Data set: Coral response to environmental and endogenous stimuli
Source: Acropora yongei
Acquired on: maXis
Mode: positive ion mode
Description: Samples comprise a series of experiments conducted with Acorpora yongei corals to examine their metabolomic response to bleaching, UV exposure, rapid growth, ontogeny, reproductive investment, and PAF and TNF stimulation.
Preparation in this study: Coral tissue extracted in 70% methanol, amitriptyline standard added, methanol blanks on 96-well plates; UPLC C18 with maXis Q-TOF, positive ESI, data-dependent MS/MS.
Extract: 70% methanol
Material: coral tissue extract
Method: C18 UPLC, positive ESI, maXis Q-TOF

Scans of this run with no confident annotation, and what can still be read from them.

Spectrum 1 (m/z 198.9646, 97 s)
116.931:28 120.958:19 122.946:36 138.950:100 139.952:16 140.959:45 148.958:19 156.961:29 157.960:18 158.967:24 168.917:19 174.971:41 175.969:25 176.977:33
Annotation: Reads as inorganic or metal-containing ion. This scan alone may not settle the call.

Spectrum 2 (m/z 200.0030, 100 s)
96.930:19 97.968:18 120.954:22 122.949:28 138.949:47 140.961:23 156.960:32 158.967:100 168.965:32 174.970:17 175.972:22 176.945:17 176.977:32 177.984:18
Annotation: Reads as inorganic or metal-containing ion. This scan alone may not settle the call.

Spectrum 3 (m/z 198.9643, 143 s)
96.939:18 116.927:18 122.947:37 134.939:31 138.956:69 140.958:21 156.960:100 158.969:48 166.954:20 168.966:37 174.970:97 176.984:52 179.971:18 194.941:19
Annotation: Reads as inorganic or metal-containing ion. This scan alone may not settle the call.

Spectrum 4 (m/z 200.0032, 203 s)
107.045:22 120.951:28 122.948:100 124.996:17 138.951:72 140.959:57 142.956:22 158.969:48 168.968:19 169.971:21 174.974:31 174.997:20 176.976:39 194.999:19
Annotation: Reads as inorganic or metal-containing ion. This scan alone may not settle the call.

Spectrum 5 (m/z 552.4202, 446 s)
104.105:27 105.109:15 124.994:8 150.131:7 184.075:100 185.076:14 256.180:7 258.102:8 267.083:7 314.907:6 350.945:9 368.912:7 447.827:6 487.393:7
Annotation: Ion formula probably C32H59NO4P+.
Possible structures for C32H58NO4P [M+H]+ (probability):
0.43 Cholesteryl-phosphorylcholine, CC(C)CCCC(C)C1CCC2C3CC=C4CC(OP(=O)([O-])OCC[N+](C)(C)C)CCC4(C)C3CCC12C
0.57 other
Fragment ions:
487.393 C28H56O4P+ loss of C4H3N
104.105 C5H14NO+

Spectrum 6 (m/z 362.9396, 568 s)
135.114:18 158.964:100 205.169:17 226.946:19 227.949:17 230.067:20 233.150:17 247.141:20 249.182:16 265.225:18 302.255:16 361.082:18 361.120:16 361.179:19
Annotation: Reads as inorganic or metal-containing ion. This scan alone may not settle the call.

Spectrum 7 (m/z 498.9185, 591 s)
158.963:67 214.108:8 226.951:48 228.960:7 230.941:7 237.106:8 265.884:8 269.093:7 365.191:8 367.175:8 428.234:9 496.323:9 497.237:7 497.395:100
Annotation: Reads as inorganic or metal-containing ion. This scan alone may not settle the call.

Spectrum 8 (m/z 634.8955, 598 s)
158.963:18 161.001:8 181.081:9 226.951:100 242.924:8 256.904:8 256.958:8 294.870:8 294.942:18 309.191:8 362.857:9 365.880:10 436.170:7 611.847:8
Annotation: Reads as inorganic or metal-containing ion. This scan alone may not settle the call.

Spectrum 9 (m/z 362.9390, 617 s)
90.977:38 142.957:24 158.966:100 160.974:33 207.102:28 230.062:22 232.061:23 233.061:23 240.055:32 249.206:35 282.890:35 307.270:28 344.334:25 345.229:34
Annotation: Reads as inorganic or metal-containing ion. This scan alone may not settle the call.

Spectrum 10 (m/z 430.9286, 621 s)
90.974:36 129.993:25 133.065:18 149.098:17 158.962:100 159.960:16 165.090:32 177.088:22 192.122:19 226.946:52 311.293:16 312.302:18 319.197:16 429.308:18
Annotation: Reads as inorganic or metal-containing ion. This scan alone may not settle the call.

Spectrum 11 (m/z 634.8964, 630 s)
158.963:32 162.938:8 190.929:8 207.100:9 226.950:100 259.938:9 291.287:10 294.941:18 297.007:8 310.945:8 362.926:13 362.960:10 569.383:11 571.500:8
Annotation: Reads as inorganic or metal-containing ion. This scan alone may not settle the call.

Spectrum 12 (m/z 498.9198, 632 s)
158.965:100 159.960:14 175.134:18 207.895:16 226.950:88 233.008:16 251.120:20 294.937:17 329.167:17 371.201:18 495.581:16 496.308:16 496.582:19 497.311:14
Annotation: Reads as inorganic or metal-containing ion. This scan alone may not settle the call.

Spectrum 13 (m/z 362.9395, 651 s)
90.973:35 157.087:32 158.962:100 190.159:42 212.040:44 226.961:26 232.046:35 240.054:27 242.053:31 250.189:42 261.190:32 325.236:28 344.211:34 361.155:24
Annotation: Reads as inorganic or metal-containing ion. This scan alone may not settle the call.

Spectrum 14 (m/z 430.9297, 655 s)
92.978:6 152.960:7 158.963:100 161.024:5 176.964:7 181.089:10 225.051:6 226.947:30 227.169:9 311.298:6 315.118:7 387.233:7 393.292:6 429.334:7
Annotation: Reads as inorganic or metal-containing ion. This scan alone may not settle the call.

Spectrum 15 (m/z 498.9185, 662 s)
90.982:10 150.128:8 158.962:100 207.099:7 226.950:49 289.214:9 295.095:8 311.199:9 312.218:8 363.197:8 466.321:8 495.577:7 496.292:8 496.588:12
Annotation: Reads as inorganic or metal-containing ion. This scan alone may not settle the call.

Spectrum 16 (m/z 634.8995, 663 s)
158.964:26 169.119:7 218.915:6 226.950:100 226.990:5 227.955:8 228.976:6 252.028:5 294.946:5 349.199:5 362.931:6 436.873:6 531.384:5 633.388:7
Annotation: Reads as inorganic or metal-containing ion. This scan alone may not settle the call.

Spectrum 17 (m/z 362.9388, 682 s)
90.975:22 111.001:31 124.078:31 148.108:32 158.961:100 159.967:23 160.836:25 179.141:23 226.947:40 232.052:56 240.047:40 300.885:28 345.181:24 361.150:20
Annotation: Reads as inorganic or metal-containing ion. This scan alone may not settle the call.

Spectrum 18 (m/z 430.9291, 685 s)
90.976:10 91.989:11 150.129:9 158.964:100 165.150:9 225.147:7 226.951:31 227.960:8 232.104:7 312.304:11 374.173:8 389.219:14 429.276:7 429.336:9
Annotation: Reads as inorganic or metal-containing ion. This scan alone may not settle the call.

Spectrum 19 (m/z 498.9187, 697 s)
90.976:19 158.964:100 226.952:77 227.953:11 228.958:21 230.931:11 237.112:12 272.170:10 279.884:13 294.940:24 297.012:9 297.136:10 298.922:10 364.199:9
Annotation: Reads as inorganic or metal-containing ion. This scan alone may not settle the call.

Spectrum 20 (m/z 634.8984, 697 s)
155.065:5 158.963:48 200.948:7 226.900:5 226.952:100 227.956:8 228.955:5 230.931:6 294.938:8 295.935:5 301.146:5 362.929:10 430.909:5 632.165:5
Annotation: Reads as inorganic or metal-containing ion.

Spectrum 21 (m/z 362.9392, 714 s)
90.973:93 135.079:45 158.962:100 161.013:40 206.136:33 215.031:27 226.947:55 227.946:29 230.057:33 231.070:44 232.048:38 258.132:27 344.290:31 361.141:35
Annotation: Reads as inorganic or metal-containing ion. This scan alone may not settle the call.

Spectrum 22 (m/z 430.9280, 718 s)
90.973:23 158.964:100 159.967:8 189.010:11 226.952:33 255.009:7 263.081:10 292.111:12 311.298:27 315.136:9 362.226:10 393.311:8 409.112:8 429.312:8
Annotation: Reads as inorganic or metal-containing ion.

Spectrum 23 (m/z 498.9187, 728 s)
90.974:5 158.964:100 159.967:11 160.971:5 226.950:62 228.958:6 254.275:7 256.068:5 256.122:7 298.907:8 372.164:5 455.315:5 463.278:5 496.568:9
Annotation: Reads as inorganic or metal-containing ion. This scan alone may not settle the call.

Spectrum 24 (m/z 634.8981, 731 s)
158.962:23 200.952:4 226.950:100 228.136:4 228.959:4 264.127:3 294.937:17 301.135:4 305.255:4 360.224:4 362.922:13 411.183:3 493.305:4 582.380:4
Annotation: Reads as inorganic or metal-containing ion.

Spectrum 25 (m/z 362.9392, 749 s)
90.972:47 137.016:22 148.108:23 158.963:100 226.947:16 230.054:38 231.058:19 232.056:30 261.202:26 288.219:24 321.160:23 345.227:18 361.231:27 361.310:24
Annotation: Reads as inorganic or metal-containing ion. This scan alone may not settle the call.

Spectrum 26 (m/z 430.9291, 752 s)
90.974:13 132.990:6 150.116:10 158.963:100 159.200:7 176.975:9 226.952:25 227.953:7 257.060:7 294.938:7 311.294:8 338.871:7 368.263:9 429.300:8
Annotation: Reads as inorganic or metal-containing ion. This scan alone may not settle the call.

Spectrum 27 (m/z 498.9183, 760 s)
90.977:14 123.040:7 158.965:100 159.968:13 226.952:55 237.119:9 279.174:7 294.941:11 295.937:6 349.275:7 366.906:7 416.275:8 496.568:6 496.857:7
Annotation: Reads as inorganic or metal-containing ion. This scan alone may not settle the call.

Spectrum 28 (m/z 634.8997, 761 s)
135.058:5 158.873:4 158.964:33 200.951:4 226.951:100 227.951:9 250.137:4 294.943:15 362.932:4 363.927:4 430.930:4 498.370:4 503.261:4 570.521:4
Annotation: Reads as inorganic or metal-containing ion.

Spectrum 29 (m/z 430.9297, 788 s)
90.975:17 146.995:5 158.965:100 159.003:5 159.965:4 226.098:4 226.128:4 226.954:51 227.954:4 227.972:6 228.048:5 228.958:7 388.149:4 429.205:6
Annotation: Reads as inorganic or metal-containing ion.
